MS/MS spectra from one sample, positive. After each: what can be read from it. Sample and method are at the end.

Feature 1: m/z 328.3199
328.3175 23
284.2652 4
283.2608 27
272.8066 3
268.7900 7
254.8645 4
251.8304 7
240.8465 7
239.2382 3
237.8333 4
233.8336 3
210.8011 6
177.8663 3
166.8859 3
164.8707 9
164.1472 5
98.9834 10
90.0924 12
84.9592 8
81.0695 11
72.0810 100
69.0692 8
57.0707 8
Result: Ion formula probably C20H42NO2+. This spectrum alone may not be enough to confirm it.
Ranked candidates for C20H41NO2 [M+H]+: 1-(dimethylamino)ethyl hexadecanoate, CCCCCCCCCCCCCCCC(=O)OC(C)N(C)C (12%); 2-(dimethylamino)ethyl hexadecanoate, CCCCCCCCCCCCCCCC(=O)OCCN(C)C (9%); something else (79%)
Peak formulas, by exact mass: 57.0707 C4H9+; 69.0692 C5H9+; 72.0810 C4H10N+; 81.0695 C6H9+; 328.3175 C20H42NO2+ (precursor)

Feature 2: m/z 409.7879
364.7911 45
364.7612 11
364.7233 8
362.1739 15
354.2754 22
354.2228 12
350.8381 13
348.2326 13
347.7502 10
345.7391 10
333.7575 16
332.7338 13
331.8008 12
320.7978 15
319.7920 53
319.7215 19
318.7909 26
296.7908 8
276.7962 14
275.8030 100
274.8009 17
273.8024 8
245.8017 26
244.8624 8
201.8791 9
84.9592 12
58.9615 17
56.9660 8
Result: Reads as inorganic or metal-containing ion.

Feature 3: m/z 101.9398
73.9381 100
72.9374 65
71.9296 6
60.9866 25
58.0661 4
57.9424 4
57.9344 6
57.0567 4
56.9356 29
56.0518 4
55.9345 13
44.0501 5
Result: Reads as inorganic or metal-containing ion.

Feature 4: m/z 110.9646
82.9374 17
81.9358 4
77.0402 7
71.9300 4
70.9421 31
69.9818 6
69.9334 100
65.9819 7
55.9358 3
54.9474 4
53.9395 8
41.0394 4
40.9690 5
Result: Reads as inorganic or metal-containing ion.

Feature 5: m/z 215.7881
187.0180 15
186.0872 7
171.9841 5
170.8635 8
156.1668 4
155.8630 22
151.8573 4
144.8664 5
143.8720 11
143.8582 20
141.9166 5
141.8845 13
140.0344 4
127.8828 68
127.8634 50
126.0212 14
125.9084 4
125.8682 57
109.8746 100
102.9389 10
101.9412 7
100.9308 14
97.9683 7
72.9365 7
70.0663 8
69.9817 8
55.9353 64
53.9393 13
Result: Reads as inorganic or metal-containing ion.

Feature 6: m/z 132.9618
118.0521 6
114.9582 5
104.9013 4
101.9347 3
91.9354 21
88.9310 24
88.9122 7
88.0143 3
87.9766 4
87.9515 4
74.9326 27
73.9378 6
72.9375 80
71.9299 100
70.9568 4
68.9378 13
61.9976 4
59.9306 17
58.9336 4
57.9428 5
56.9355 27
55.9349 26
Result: Reads as inorganic or metal-containing ion.

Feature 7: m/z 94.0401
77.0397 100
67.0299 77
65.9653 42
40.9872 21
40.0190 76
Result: Neutral losses: HCN to 67.0299. Fragments with one fitting formula: 40.0190 C2H2N+. No formula scored well. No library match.

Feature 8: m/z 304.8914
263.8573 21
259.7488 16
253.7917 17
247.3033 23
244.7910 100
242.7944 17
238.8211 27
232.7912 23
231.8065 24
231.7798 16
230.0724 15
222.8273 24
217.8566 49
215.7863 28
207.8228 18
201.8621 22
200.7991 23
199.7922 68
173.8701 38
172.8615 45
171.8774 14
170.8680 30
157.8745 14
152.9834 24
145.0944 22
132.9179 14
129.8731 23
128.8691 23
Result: Reads as inorganic or metal-containing ion.

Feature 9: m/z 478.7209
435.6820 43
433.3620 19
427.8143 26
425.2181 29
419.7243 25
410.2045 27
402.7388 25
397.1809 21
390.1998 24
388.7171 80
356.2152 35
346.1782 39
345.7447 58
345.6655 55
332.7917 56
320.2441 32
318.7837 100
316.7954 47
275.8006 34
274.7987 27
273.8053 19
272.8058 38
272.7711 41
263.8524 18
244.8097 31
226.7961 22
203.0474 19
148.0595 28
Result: Reads as inorganic or metal-containing ion.

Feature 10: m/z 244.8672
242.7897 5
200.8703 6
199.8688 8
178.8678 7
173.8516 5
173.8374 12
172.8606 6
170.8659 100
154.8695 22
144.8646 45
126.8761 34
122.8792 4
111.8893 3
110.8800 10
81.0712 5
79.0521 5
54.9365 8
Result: Reads as inorganic or metal-containing ion.

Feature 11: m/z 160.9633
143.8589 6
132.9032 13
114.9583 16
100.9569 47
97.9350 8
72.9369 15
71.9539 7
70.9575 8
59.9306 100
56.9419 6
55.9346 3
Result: Reads as inorganic or metal-containing ion.

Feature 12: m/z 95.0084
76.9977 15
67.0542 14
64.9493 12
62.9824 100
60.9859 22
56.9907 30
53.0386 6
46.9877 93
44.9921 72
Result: Reads as inorganic or metal-containing ion.

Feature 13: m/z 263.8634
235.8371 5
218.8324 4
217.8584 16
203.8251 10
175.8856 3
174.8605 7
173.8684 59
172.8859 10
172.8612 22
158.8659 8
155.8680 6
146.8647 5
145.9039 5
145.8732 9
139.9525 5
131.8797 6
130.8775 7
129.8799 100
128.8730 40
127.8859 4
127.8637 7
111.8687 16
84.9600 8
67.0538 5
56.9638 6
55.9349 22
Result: Reads as inorganic or metal-containing ion.

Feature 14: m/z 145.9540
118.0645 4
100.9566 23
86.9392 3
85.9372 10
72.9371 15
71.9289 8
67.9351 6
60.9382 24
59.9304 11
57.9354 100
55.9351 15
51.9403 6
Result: Reads as inorganic or metal-containing ion.

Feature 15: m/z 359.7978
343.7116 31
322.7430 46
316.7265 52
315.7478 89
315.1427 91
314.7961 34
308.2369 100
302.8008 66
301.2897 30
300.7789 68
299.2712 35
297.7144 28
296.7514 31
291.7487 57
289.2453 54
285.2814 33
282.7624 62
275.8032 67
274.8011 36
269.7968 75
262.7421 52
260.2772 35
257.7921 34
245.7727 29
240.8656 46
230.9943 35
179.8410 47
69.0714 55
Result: Reads as inorganic or metal-containing ion.

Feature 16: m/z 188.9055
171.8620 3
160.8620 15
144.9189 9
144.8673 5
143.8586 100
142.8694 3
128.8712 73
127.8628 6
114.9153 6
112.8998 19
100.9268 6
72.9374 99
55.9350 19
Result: Reads as inorganic or metal-containing ion.

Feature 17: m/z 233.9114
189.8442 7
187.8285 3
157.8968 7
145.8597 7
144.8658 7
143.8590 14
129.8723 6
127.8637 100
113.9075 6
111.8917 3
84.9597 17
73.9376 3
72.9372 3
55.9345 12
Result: Reads as inorganic or metal-containing ion.

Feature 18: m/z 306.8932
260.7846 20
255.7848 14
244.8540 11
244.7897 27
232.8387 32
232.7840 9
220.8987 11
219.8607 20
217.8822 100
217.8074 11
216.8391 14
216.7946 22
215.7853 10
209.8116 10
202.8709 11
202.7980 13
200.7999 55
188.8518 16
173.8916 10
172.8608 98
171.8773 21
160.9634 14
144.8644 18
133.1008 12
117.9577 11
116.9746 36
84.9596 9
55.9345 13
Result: Reads as inorganic or metal-containing ion.

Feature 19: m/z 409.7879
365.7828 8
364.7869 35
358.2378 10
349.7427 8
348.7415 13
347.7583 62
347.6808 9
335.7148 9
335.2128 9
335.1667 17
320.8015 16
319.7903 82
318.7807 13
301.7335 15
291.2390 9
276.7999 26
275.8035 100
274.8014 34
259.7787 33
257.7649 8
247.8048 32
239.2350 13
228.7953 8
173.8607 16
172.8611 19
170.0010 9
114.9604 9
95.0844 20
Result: Reads as inorganic or metal-containing ion.

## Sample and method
Organism or sample type: Homo sapiens
Mass spectrometer: 6545 Q-TOF LC/MS
Study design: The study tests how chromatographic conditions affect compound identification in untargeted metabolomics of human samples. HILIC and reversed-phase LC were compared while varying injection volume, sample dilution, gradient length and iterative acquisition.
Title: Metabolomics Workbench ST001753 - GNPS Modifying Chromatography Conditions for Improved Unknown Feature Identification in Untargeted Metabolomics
